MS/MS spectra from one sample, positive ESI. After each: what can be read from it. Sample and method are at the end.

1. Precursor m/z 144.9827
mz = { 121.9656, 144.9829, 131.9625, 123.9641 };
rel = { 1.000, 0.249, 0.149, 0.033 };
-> Reads as inorganic or metal-containing ion. Estimated probability 0.80. It comes off at 585 s.

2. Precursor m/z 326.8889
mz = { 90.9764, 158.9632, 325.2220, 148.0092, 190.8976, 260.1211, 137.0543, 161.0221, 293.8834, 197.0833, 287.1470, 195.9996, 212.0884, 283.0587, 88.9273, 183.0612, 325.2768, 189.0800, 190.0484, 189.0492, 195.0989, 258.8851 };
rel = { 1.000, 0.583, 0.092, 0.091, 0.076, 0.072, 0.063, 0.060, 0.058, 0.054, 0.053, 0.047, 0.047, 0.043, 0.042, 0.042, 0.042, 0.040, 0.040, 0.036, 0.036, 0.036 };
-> Reads as inorganic or metal-containing ion. Estimated probability 0.80. It comes off at 580 s.

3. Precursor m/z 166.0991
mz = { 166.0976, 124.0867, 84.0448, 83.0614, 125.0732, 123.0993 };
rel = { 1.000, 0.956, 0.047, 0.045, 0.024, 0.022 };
ion = ["C8H12N3O+ precursor", "C6H10N3+ loss of C2H2O", "C4H6NO+ loss of C4H6N2", "C4H7N2+ loss of C4H5NO", "", ""]
-> C8H12N3O+; most likely C8H11N3O as [M+H]+. No structure assigned. Estimated probability 0.81. It comes off at 569 s.
Structure candidates for C8H11N3O [M+H]+, most likely first: CC(=O)Nc1ccc(C)c(N)n1 (in silico) 0.08 | N-(2,4-diaminophenyl)acetamide, CC(=O)Nc1ccc(N)cc1N 0.08 | CC(=O)Nc1nc(N)ccc1C (in silico) 0.04 | CC(=O)Nc1cc(C)cc(N)n1 (in silico) 0.04 | other 0.76

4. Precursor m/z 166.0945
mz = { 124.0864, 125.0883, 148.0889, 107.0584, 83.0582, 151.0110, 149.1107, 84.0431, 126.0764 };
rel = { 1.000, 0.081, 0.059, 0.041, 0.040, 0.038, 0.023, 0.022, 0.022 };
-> Tentative composition C10H13O2+. What was isolated is the M+1 isotope of that ion. It comes off at 572 s.

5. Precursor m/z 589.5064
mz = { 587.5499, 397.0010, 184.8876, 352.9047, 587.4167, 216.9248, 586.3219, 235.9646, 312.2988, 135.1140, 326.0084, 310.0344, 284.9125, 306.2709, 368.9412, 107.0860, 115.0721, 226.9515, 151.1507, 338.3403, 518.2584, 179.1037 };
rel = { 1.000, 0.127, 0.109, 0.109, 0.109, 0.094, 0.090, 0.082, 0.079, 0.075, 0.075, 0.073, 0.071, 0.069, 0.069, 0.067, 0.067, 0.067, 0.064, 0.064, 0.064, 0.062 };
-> By mass alone: 107.0860 C8H11+. No confident formula. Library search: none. It comes off at 569 s.

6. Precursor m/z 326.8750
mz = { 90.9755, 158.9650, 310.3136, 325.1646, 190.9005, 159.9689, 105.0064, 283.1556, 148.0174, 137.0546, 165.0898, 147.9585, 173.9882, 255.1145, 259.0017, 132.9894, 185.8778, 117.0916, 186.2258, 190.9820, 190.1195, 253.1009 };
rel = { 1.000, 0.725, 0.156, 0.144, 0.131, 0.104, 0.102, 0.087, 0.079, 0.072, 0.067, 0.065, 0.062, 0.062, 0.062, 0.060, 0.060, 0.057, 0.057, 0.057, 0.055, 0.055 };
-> Likely salt cluster ion: C2H4O4Cl2F3Na3K+. A better scan would help confirm this. Estimated probability 0.93. It comes off at 558 s.

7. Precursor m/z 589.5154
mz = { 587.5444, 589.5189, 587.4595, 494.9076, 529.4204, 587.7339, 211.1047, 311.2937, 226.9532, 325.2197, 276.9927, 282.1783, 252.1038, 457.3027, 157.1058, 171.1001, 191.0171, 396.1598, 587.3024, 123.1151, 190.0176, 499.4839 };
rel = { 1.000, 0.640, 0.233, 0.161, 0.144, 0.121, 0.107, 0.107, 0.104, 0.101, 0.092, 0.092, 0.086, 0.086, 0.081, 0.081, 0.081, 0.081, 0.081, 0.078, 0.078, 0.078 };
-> Tentative composition C38H69O4+. A better scan would help confirm this. It comes off at 571 s.

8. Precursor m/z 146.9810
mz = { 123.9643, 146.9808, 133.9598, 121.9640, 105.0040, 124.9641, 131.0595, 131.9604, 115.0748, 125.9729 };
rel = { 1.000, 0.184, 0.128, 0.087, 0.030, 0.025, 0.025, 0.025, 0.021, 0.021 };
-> Reads as inorganic or metal-containing ion. Estimated probability 0.80. It comes off at 581 s.

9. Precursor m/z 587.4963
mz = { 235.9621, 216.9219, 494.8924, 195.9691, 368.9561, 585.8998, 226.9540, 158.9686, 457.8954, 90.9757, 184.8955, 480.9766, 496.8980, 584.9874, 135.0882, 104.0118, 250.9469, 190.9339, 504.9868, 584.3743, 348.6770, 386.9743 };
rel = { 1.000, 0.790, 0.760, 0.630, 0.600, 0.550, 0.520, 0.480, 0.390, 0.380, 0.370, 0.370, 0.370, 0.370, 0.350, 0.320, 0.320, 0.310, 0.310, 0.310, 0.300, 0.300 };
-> Tentative composition C36H68NaO4+. Another ion of the same compound would help confirm this. It comes off at 584 s.

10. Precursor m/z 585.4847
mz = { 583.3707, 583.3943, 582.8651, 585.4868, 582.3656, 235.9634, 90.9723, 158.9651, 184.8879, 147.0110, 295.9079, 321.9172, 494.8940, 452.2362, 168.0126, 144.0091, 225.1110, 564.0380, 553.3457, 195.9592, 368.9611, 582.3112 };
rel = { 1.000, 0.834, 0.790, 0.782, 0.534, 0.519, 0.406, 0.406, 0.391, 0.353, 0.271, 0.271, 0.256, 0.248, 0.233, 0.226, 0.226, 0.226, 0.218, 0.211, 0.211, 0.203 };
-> Tentative composition C38H65O4+. A better scan would help confirm this. Much of the strong signal is not assigned to this ion. It comes off at 560 s.

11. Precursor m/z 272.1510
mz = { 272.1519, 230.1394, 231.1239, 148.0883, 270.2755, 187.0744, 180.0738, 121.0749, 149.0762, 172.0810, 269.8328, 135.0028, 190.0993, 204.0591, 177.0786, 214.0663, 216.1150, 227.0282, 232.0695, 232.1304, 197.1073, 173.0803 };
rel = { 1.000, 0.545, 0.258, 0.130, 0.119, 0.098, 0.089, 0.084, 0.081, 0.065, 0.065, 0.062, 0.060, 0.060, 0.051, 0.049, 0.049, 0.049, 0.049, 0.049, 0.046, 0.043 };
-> Neutral losses: C2H2O to 230.1394. No confident formula. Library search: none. It comes off at 569 s.

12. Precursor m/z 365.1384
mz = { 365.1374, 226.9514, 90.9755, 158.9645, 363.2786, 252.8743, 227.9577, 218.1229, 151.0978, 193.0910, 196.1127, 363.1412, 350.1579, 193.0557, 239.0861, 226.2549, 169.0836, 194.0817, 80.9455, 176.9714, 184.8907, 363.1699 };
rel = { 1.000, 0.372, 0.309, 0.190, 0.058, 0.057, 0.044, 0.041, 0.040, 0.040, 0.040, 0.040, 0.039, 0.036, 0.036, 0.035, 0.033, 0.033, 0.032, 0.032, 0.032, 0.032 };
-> Tentative composition C20H22NaO5+. A better scan would help confirm this. It comes off at 568 s.

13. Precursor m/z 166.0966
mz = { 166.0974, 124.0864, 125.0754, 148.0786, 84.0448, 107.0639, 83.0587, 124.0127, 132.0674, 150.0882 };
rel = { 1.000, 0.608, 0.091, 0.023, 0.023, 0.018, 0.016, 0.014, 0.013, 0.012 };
ion = ["C8H12N3O+ precursor", "C6H10N3+ loss of C2H2O", "", "", "", "", "", "", "", ""]
-> C8H12N3O+; most likely C8H11N3O as [M+H]+. No structure assigned. A better scan would help confirm this. Estimated probability 0.71. It comes off at 571 s.

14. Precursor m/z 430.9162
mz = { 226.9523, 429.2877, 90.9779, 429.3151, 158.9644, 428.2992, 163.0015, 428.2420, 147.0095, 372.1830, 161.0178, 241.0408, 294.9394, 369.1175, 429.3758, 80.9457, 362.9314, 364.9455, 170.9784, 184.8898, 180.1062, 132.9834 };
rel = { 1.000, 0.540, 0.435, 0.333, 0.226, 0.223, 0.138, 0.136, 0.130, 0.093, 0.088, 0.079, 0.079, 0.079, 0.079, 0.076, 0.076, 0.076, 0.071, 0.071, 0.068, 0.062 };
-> Reads as inorganic or metal-containing ion. A better scan would help confirm this. Estimated probability 0.56. It comes off at 574 s.

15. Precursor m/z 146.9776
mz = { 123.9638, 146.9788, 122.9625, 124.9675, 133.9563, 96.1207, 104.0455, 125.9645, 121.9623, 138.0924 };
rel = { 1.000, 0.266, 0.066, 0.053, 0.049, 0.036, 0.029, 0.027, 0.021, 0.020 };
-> Reads as inorganic or metal-containing ion. Estimated probability 0.80. It comes off at 579 s.

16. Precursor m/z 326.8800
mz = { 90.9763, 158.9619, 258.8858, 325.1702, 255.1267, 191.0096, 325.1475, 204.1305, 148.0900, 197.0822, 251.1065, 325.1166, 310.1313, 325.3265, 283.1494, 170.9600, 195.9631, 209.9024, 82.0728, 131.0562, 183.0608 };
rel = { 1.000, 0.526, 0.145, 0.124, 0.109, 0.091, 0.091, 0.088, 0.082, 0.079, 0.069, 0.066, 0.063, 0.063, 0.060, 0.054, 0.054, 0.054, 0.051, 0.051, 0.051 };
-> Reads as inorganic or metal-containing ion. A better scan would help confirm this. Estimated probability 0.71. It comes off at 556 s.

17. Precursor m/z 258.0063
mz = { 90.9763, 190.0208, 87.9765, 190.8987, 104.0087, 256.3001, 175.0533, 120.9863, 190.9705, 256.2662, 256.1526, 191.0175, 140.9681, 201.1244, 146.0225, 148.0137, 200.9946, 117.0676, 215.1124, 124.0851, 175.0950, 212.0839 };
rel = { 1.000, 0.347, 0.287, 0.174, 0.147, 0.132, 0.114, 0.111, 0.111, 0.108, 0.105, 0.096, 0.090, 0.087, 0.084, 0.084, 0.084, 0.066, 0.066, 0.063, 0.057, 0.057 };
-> Reads as inorganic or metal-containing ion. A better scan would help confirm this. Estimated probability 0.56. It comes off at 578 s.

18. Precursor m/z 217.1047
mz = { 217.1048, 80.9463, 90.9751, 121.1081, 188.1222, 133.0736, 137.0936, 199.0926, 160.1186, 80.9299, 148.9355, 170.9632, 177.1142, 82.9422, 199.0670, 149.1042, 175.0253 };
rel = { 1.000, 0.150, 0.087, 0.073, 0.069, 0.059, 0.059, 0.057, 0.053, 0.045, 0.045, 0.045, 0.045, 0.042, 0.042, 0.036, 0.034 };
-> Reads as inorganic or metal-containing ion. A better scan would help confirm this. Estimated probability 0.78. It comes off at 576 s.

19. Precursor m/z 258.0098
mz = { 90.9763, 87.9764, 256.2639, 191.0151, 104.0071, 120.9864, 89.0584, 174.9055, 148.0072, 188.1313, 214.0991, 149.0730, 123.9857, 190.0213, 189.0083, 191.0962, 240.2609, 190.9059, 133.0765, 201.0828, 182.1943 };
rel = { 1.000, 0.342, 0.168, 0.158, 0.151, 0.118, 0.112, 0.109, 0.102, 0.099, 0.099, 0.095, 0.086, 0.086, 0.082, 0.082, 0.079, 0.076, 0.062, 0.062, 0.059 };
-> Reads as inorganic or metal-containing ion. A better scan would help confirm this. Estimated probability 0.53. It comes off at 560 s.

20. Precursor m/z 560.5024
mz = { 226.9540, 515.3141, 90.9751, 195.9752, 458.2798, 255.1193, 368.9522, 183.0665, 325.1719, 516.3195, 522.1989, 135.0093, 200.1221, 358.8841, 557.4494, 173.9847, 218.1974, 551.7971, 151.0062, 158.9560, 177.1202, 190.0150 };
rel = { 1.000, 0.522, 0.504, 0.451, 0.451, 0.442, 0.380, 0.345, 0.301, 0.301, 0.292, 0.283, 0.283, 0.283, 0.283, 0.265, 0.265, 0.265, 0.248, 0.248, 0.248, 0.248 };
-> Tentative composition C36H66NO3+. A better scan would help confirm this. It comes off at 585 s.

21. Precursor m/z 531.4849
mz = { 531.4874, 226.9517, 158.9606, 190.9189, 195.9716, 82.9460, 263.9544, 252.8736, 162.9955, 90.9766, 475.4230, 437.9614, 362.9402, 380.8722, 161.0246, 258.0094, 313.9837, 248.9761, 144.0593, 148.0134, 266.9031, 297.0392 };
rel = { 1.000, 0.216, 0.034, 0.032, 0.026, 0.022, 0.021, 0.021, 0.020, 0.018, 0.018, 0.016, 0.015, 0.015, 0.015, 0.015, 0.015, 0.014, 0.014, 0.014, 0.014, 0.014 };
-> The ion is C32H64N2NaO2+. Another ion of the same compound would help confirm this. It comes off at 576 s.

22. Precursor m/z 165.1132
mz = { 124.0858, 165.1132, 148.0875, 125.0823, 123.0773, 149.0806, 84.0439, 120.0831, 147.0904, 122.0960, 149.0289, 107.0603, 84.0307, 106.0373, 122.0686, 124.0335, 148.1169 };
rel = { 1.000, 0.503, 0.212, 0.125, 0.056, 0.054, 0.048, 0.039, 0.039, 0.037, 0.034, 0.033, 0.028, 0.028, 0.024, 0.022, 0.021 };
ion = ["C6H10N3+ loss of C2H3N", "C8H13N4+ precursor", "C8H10N3+ loss of NH3", "C5H9N4+ loss of C3H4", "", "", "", "", "", "", "", "", "", "", "", "", ""]
-> Tentative composition C8H13N4+. A better scan would help confirm this. Estimated probability 0.79. It comes off at 557 s.

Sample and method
Sample origin: Homo sapiens
Mass spectrometer: impact
This injection: method: C18 reverse phase, ESI positive, Maxis Impact HD; clinical group: healthy; extract: ethanol-water (9:1); time: day 6; material: feces
Title: Malawi Legume Study
